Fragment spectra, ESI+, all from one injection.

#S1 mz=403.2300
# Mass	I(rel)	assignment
70.0655	50	C4H8N+
72.0811	52	C4H10N+
74.0604	12	C3H8NO+
84.0446	13	C4H6NO+
84.0809	39	C5H10N+
86.0966	100	C5H12N+
102.0551	12	C4H8NO2+
110.0715	18	C5H8N3+
112.0873	8	C5H10N3+
115.0869	8	C5H11N2O+
116.0707	30	C5H10NO2+
129.1024	26	C6H13N2O+
130.0865	12	C6H12NO2+
136.0763	11	C8H10NO+
147.1132	15	C6H15N2O2+
157.1340	11	C8H17N2O+
158.0928	14	C6H12N3O2+
175.1190	50	C6H15N4O2+
201.0872	8	C8H13N2O4+
201.1233	17	C9H17N2O3+
288.2030	25	C12H26N5O3+
403.2284	34	C16H31N6O6+ (precursor)
Call: C16H31N6O6+; most likely C16H30N6O6 as [M+H]+. No structure assigned. Likely class: Polypeptides. Confidence 0.97. Elutes at 0.6 min.
Structure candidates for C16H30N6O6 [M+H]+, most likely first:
- aspartylleucylarginine, CC(C)CC(NC(=O)C(N)CC(=O)O)C(=O)NC(CCCN=C(N)N)C(=O)O: 30%
- Asp-Ile-Arg, CCC(C)C(NC(=O)C(N)CC(=O)O)C(=O)NC(CCCN=C(N)N)C(=O)O: 25%
- other: 45%

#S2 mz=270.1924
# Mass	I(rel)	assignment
60.0560	4
69.0701	3
70.0655	15	C4H8N+
72.0811	10	C4H10N+
84.0446	3
84.0810	15	C5H10N+
86.0966	35	C5H12N+
98.0602	7	C5H8NO+
110.0715	13	C5H8N3+
112.0869	4
116.0708	4
120.0808	5	C8H10N+
129.1022	4
156.0770	3
182.1652	3
183.1495	32	C10H19N2O+ loss of C2H5N3O
210.1603	3
211.1444	97	C11H19N2O2+ loss of CH5N3
212.1482	4
242.1987	3
253.1667	15	C12H21N4O2+ loss of NH3
270.1927	100	C12H24N5O2+ (precursor)
Call: [M+H]+ of C12H23N5O2; a weak lead is cyclo(L-Leu-Arg), CC(C)CC1NC(=O)C(CCCNC(=N)N)NC1=O or something close to it. Likely class: Carboxylic acids and derivatives. Confidence 0.50. Elutes at 0.6 min.
Structure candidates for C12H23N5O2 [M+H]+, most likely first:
- cyclo(L-Leu-Arg), CC(C)CC1NC(=O)C(CCCNC(=N)N)NC1=O: 36%
- CCC(C)C1NC(=O)C(CCCNC(=N)N)NC1=O (in silico): 8%
- other: 56%

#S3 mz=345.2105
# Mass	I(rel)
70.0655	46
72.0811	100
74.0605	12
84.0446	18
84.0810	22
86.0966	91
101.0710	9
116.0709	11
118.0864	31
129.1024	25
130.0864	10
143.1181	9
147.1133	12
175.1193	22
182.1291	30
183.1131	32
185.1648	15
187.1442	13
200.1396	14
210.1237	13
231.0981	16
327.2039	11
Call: Low-mass fragments fit 147.1133 C6H15N2O2+, 143.1181 C7H15N2O+, 130.0864 C6H12NO2+, 129.1024 C6H13N2O+, 118.0864 C5H12NO2+, 116.0709 C5H10NO2+, 101.0710 C4H9N2O+, 86.0966 C5H12N+, 84.0810 C5H10N+, 84.0446 C4H6NO+, 74.0605 C3H8NO+, 72.0811 C4H10N+, 70.0655 C4H8N+. Commonly read as 86.0966 (leucine or isoleucine immonium), 84.0810 (lysine or pipecolate immonium), 84.0446 (glutamate or glutamine fragment), though other structures fit. Elutes at 0.7 min.

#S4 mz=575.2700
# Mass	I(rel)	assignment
70.0655	8	C4H8N+
72.0810	34	C4H10N+
84.0447	26	C4H6NO+
84.0810	14	C5H10N+
86.0966	100	C5H12N+
101.0711	23	C4H9N2O+
102.0551	11	C4H8NO2+
129.1027	21	C6H13N2O+
173.0916	7	C7H13N2O3+
183.1129	7	C9H15N2O2+
187.0729	11	C8H7N6+
193.8645	6
200.1016	7
200.1389	7	C9H18N3O2+
201.0875	9	C8H13N2O4+
213.0899	6
228.1344	5	C10H18N3O3+
241.0850	9
345.6510	6
369.1499	7
381.8178	6
Call: Ion formula probably C23H39N6O11+. A better scan would help confirm this. Confidence 0.68. Elutes at 0.7 min.

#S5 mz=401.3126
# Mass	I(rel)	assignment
60.0813	5	C3H10N+
70.0655	68	C4H8N+
72.0812	24	C4H10N+
74.0605	4
84.0447	8	C4H6NO+
84.0810	100	C5H10N+
86.0966	42	C5H12N+
110.0719	10	C5H8N3+
116.0710	10	C5H10NO2+
127.0866	4
129.1026	17	C6H13N2O+
130.0866	5	C6H12NO2+
147.1131	4	C6H15N2O2+
155.0820	9	C7H11N2O2+
157.1336	8	C8H17N2O+
175.1195	15	C6H15N4O2+
183.1495	26	C10H19N2O+
200.1037	7	C8H14N3O3+
211.1454	17	C11H19N2O2+
288.1178	5
342.2395	10	C17H32N3O4+ loss of C3H9N
401.3172	22	C20H41N4O4+ (precursor)
Call: Ion formula probably C20H41N4O4+. Confidence 0.74. Elutes at 0.7 min.

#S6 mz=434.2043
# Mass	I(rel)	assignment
70.0655	36	C4H8N+
72.0811	35	C4H10N+
74.0603	24	C3H8NO+
84.0447	26	C4H6NO+
84.0809	21	C5H10N+
86.0967	100	C5H12N+
101.0710	18	C4H9N2O+
110.0711	27	C5H8N3+
129.1023	8	C6H13N2O+
130.0500	48	C5H8NO3+
130.0653	36	C9H8N+
136.0759	7	C8H10NO+
147.0766	63	C5H11N2O3+
157.1329	6	C8H17N2O+
158.0931	6	C6H12N3O2+
159.0919	35	C10H11N2+
170.0603	15	C11H8NO+
175.1189	17	C6H15N4O2+
215.1391	8	C10H19N2O3+
242.1295	7	C14H16N3O+
248.1251	23	C9H18N3O5+
288.1365	6
Call: [M+H]+ of C20H27N5O6; probably CC(O)C(NC(=O)C(N)Cc1c[nH]c2ccccc12)C(=O)NC(CCC(N)=O)C(=O)O or a near isomer. Likely class: Polypeptides. Confidence 0.73. Elutes at 0.7 min.
Structure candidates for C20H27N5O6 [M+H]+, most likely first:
- CC(O)C(NC(=O)C(N)Cc1c[nH]c2ccccc12)C(=O)NC(CCC(N)=O)C(=O)O: 73%
- other: 27%

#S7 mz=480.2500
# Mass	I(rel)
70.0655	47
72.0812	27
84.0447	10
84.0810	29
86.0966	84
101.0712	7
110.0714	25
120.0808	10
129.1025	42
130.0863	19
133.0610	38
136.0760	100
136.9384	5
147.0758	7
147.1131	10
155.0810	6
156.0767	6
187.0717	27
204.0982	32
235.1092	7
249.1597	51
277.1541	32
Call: Formula candidates: C27H34N3O5+, score 0.17. Low-mass fragments fit 156.0767 C6H10N3O2+, 147.1131 C6H15N2O2+, 136.0760 C8H10NO+, 130.0863 C6H12NO2+, 129.1025 C6H13N2O+, 120.0808 C8H10N+, 110.0714 C5H8N3+, 101.0712 C4H9N2O+, 86.0966 C5H12N+, 84.0810 C5H10N+, 84.0447 C4H6NO+, 72.0812 C4H10N+, 70.0655 C4H8N+. Commonly read as 136.0760 (tyrosine immonium), 110.0714 (histidine immonium), 86.0966 (leucine or isoleucine immonium), though other structures fit. Elutes at 0.7 min.

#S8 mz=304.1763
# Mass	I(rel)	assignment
60.0561	4
70.0655	6	C4H8N+
72.0812	2
84.0810	3
86.0965	3
91.0542	3
98.0601	10	C5H8NO+
112.0869	2
120.0809	7	C8H10N+
129.1023	3
159.1128	3
172.1123	2
175.0867	4
175.1191	2
200.1071	6	C13H14NO+
216.1501	3
217.1339	31	C13H17N2O+ loss of C2H5N3O
244.1448	6	C14H18N3O+ loss of CH4N2O
245.1286	100	C14H17N2O2+ loss of CH5N3
246.1320	7
287.1503	16	C15H19N4O2+ loss of NH3
304.1768	91	C15H22N5O2+ (precursor)
Call: [M+H]+ of C15H21N5O2; probably N=C(N)NCCCC1NC(=O)C(Cc2ccccc2)NC1=O or a near isomer. Likely class: Carboxylic acids and derivatives. Confidence 0.76. Elutes at 0.7 min.
Structure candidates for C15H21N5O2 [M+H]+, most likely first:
- N=C(N)NCCCC1NC(=O)C(Cc2ccccc2)NC1=O: 76%
- other: 24%

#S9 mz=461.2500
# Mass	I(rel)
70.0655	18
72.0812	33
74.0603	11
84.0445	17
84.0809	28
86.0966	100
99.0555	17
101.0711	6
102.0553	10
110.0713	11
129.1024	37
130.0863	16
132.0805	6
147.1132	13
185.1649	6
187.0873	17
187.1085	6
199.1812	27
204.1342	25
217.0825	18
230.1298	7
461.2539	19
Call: Low-mass fragments fit 147.1132 C6H15N2O2+, 132.0805 C9H10N+, 130.0863 C6H12NO2+, 129.1024 C6H13N2O+, 110.0713 C5H8N3+, 102.0553 C4H8NO2+, 101.0711 C4H9N2O+, 99.0555 C4H7N2O+, 86.0966 C5H12N+, 84.0809 C5H10N+, 84.0445 C4H6NO+, 74.0603 C3H8NO+, 72.0812 C4H10N+, 70.0655 C4H8N+. Commonly read as 86.0966 (leucine or isoleucine immonium), 84.0809 (lysine or pipecolate immonium), 84.0445 (glutamate or glutamine fragment), though other structures fit. Elutes at 0.7 min.

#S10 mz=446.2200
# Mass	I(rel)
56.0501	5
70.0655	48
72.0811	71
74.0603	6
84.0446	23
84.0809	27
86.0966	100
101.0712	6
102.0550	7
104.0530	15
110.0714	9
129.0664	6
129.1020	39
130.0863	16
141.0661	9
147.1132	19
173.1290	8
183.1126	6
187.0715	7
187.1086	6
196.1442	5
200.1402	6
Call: Low-mass fragments fit 173.1290 C8H17N2O2+, 147.1132 C6H15N2O2+, 141.0661 C6H9N2O2+, 130.0863 C6H12NO2+, 129.0664 C5H9N2O2+, 110.0714 C5H8N3+, 102.0550 C4H8NO2+, 101.0712 C4H9N2O+, 86.0966 C5H12N+, 84.0809 C5H10N+, 84.0446 C4H6NO+, 74.0603 C3H8NO+, 72.0811 C4H10N+, 70.0655 C4H8N+, 56.0501 C3H6N+. Commonly read as 86.0966 (leucine or isoleucine immonium), 84.0809 (lysine or pipecolate immonium), 84.0446 (glutamate or glutamine fragment), though other structures fit. Elutes at 0.7 min.

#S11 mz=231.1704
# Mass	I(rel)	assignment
55.0548	3
60.0813	6	C3H10N+
69.0704	2
70.0655	3
71.0689	1
72.0811	68	C4H10N+
73.0843	1
85.0286	49	C4H5O2+
86.0966	100	C5H12N+
87.0999	3
118.0863	3
132.1021	5	C6H14NO2+ loss of C5H9NO
144.1022	2
173.0810	8
185.1652	4
231.1708	5	C11H23N2O3+ (precursor)
Call: [M+H]+ of C11H22N2O3; a weak lead is ValylIsoleucine, CCC(C)C(NC(=O)C(N)C(C)C)C(=O)O or something close to it. Likely class: Carboxylic acids and derivatives. Confidence 0.52. Elutes at 0.7 min.

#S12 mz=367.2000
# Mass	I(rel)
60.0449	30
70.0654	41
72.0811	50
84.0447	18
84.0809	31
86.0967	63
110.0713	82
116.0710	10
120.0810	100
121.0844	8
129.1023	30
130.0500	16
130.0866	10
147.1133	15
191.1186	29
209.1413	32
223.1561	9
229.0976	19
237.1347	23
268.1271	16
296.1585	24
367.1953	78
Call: Low-mass fragments fit 147.1133 C6H15N2O2+, 130.0866 C6H12NO2+, 130.0500 C5H8NO3+, 129.1023 C6H13N2O+, 120.0810 C8H10N+, 116.0710 C5H10NO2+, 110.0713 C5H8N3+, 86.0967 C5H12N+, 84.0809 C5H10N+, 84.0447 C4H6NO+, 72.0811 C4H10N+, 70.0654 C4H8N+, 60.0449 C2H6NO+. Commonly read as 120.0810 (phenylalanine immonium), 110.0713 (histidine immonium), 86.0967 (leucine or isoleucine immonium), though other structures fit. Elutes at 0.7 min.

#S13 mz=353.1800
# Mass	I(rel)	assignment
56.0499	7	C3H6N+
70.0655	43	C4H8N+
72.0810	34	C4H10N+
84.0448	34	C4H6NO+
84.0811	38	C5H10N+
86.0966	100	C5H12N+
87.0554	7	C3H7N2O+
104.0528	12
110.0716	25	C5H8N3+
120.0810	61	C8H10N+
121.0839	9
129.1025	32	C6H13N2O+
130.0865	10	C6H12NO2+
130.1059	7
136.0760	20	C8H10NO+
147.1130	9	C6H15N2O2+
157.1340	7	C8H17N2O+
173.1287	8	C8H17N2O2+
177.1027	11	C10H13N2O+
240.0964	30	C8H15N3NaO4+
282.1420	8	C11H21N3NaO4+ loss of C3H5NO
353.1809	64	C14H26N4NaO5+ (precursor)
Call: C14H26N4NaO5+; most likely C14H26N4O5 as [M+Na]+. No structure assigned. Another ion of the same compound would help confirm this. Confidence 0.86. Elutes at 0.8 min.

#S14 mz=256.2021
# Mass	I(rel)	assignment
58.0656	5	C3H8N+
70.0657	17	C4H8N+
72.0810	5	C4H10N+
84.0810	100	C5H10N+
85.0844	5
86.0966	28	C5H12N+
110.0715	32	C5H8N3+
112.1126	3
129.1025	13	C6H13N2O+
129.1387	26	C7H17N2+
130.0866	4
138.1281	10	C9H16N+
147.1129	3
167.1549	5	C10H19N2+ loss of C3H7NO2
178.1347	3
183.1498	36	C10H19N2O+ loss of C3H7NO
211.1437	3
223.1550	4
228.1857	3
228.2076	31	C12H26N3O+ loss of CO
251.1511	5
256.2024	5	C13H26N3O2+ (precursor)
Call: Ion formula probably C13H26N3O2+. Confidence 0.71. Elutes at 0.8 min.

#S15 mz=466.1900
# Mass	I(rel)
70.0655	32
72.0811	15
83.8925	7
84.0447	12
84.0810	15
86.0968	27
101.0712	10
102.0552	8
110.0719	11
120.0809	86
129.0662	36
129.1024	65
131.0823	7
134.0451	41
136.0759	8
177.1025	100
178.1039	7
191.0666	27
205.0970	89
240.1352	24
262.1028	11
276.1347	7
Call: Low-mass fragments fit 136.0759 C8H10NO+, 129.1024 C6H13N2O+, 129.0662 C5H9N2O2+, 120.0809 C8H10N+, 102.0552 C4H8NO2+, 101.0712 C4H9N2O+, 86.0968 C5H12N+, 84.0810 C5H10N+, 84.0447 C4H6NO+, 72.0811 C4H10N+, 70.0655 C4H8N+. Commonly read as 120.0809 (phenylalanine immonium), 86.0968 (leucine or isoleucine immonium), 70.0655 (proline immonium), though other structures fit. Elutes at 0.8 min.

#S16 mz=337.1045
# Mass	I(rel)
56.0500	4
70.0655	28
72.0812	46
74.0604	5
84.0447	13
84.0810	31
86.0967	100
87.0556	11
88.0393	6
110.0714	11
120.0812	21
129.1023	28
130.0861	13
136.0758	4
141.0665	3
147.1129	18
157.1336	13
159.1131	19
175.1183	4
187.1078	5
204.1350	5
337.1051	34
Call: Formula candidates: C15H17N2O7+, score 0.10. Low-mass fragments fit 157.1336 C8H17N2O+, 147.1129 C6H15N2O2+, 129.1023 C6H13N2O+, 120.0812 C8H10N+, 110.0714 C5H8N3+, 88.0393 C3H6NO2+, 87.0556 C3H7N2O+, 86.0967 C5H12N+, 84.0810 C5H10N+, 84.0447 C4H6NO+, 72.0812 C4H10N+, 70.0655 C4H8N+. Commonly read as 120.0812 (phenylalanine immonium), 86.0967 (leucine or isoleucine immonium), 84.0810 (lysine or pipecolate immonium), though other structures fit. Elutes at 0.8 min.

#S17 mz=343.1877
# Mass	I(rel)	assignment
60.0561	3
70.0655	9	C4H8N+
72.0812	2
84.0809	3	C5H10N+
86.0966	4	C5H12N+
115.0868	4	C5H11N2O+
125.0713	2
130.0653	30	C9H8N+
132.0811	8	C9H10N+
152.0820	3	C7H10N3O+
153.0661	14	C7H9N2O2+
155.0817	28	C7H11N2O2+
159.0921	3	C10H11N2+
170.0602	9	C11H8NO+
195.0885	2
197.1034	5	C8H13N4O2+
239.1187	3	C15H15N2O+
283.1554	7	C16H19N4O+ loss of CH4N2O
284.1394	61	C16H18N3O2+ loss of CH5N3
285.1434	5
326.1613	17	C17H20N5O2+ loss of NH3
343.1884	100	C17H23N6O2+ (precursor)
Call: [M+H]+ of C17H22N6O2; a weak lead is NC(N)=NCCCC1NC(=O)C(Cc2c[nH]c3ccccc23)NC1=O or something close to it. Likely class: Indoles and derivatives. Confidence 0.55. Elutes at 0.8 min.
Structure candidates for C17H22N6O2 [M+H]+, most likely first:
- NC(N)=NCCCC1NC(=O)C(Cc2c[nH]c3ccccc23)NC1=O: 55%
- other: 45%

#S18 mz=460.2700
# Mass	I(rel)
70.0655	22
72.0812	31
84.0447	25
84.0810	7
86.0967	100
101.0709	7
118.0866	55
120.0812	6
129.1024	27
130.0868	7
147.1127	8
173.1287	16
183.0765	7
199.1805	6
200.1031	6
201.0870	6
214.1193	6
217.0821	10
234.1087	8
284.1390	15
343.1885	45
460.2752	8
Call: Ion formula probably C26H38NO6+. This spectrum alone may not be enough to confirm it. Confidence 0.55. Elutes at 0.8 min.

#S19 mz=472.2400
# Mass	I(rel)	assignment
70.0655	100	C4H8N+
72.0812	32	C4H10N+
84.0441	8	C4H6NO+
84.0812	40	C5H10N+
86.0966	65	C5H12N+
101.0717	9	C4H9N2O+
110.0719	13	C5H8N3+
129.1026	36	C6H13N2O+
147.0769	13	C5H11N2O3+
147.1130	7	C6H15N2O2+
155.0818	46	C7H11N2O2+
175.1194	12	C6H15N4O2+
190.8003	6
208.0802	7
244.1293	26	C10H18N3O4+
Call: Ion formula probably C20H34N5O8+. Likely class: Polypeptides. Confidence 0.88. Elutes at 0.8 min.

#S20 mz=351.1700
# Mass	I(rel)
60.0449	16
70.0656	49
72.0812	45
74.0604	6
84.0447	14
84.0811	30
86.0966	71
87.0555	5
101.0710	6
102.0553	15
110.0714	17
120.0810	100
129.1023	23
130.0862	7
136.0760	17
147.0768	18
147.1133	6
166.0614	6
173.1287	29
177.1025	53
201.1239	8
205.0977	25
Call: Formula candidates: C21H23N2O3+, score 0.76. Top candidate: [M+H]+ of C21H22N2O3. Under C21H23N2O3+: fragments: 205.0977 C11H13N2O2+, 201.1239 C9H17N2O3+, 177.1025 C10H13N2O+, 147.1133 C6H15N2O2+, 147.0768 C5H11N2O3+, 136.0760 C8H10NO+, 130.0862 C6H12NO2+, 129.1023 C6H13N2O+, 120.0810 C8H10N+, 102.0553 C4H8NO2+, 101.0710 C4H9N2O+, 87.0555 C3H7N2O+, 86.0966 C5H12N+, 84.0811 C5H10N+, 84.0447 C4H6NO+, 74.0604 C3H8NO+, 72.0812 C4H10N+, 70.0656 C4H8N+, 60.0449 C2H6NO+. Elutes at 0.8 min.

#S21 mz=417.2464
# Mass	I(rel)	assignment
60.0561	11
70.0655	29	C4H8N+
72.0811	29	C4H10N+
84.0447	13	C4H6NO+
84.0808	17	C5H10N+
86.0966	100	C5H12N+
102.0553	5	C4H8NO2+
110.0713	10	C5H8N3+
115.0869	10	C5H11N2O+
116.0707	15	C5H10NO2+
129.1021	21	C6H13N2O+
130.0870	6	C6H12NO2+
143.0817	16	C6H11N2O2+
143.1183	5	C7H15N2O+
147.1133	5	C6H15N2O2+
157.1338	13	C8H17N2O+
158.0928	12	C6H12N3O2+
171.1130	10	C8H15N2O2+
175.1192	51	C6H15N4O2+
185.1290	14	C9H17N2O2+
256.1659	6	C12H22N3O3+
417.2467	78	C17H33N6O6+ (precursor)
Call: C17H33N6O6+; most likely C17H32N6O6 as [M+H]+. No structure assigned. Likely class: Polypeptides. Confidence 0.96. Elutes at 0.9 min.
Structure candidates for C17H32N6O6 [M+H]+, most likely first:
- glutamylisoleucylarginine, CCC(C)C(NC(=O)C(N)CCC(=O)O)C(=O)NC(CCCN=C(N)N)C(=O)O: 30%
- glutamylleucylarginine, CC(C)CC(NC(=O)C(N)CCC(=O)O)C(=O)NC(CCCN=C(N)N)C(=O)O: 3%
- other: 67%

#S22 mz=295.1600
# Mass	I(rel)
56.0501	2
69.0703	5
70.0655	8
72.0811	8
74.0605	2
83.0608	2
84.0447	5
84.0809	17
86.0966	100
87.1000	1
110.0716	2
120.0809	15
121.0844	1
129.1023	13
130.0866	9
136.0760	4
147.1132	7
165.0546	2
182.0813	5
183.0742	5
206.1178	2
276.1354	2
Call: Low-mass fragments fit 147.1132 C6H15N2O2+, 130.0866 C6H12NO2+, 129.1023 C6H13N2O+, 120.0809 C8H10N+, 86.0966 C5H12N+, 84.0809 C5H10N+, 72.0811 C4H10N+, 70.0655 C4H8N+. Commonly read as 120.0809 (phenylalanine immonium), 86.0966 (leucine or isoleucine immonium), 84.0809 (lysine or pipecolate immonium), though other structures fit. Elutes at 0.9 min.

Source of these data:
Sample origin: Mus musculus
Acquired on: Q Exactive
Method: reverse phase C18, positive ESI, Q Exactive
Extract: methanol-water (1:1)
Material: caecum
Data set: ABX 3D Mouse Plates 1-16
Tags: 3DMouse
Accession: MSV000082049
